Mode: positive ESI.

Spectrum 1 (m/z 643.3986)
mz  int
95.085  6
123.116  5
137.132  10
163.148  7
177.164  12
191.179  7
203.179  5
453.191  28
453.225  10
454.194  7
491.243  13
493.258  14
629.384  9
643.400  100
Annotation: By mass alone: 163.148 C12H19+, 123.116 C9H15+, 95.085 C7H11+. Formula: undetermined. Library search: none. Elutes at 15.9 min.

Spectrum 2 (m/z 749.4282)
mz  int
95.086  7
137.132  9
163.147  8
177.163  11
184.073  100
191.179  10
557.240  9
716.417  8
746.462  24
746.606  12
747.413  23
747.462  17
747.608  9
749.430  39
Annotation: By mass alone: 95.086 C7H11+. Formula: undetermined. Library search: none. Elutes at 15.9 min.

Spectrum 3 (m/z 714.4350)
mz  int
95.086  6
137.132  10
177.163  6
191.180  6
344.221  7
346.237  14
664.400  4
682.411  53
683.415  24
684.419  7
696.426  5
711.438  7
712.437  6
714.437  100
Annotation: Precursor loses CH4O to 682.411. Ion C44H60NO7+, likely [M+H]+ of C44H59NO7; structure open. Class: Prenol lipids. Elutes at 15.9 min.
Candidates for C44H59NO7 [M+H]+, with the chance of each: C=C1CCCC2C1(C)CCC(C)C2(C)Cc1cc(C(=O)OC)c(O)c(NC2=CC(=O)C(=O)C(CC3(C)C(C)CCC4(C)C(C)=CCCC43)=C2O)c1O, p=0.49; something else, p=0.51

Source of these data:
Source: Ircinia (sponge)
Extract: dichloromethane-methanol (1:1)
Material: frozen sponge tissue
Method: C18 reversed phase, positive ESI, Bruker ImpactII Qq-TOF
Setting: Solomon Islands
Study: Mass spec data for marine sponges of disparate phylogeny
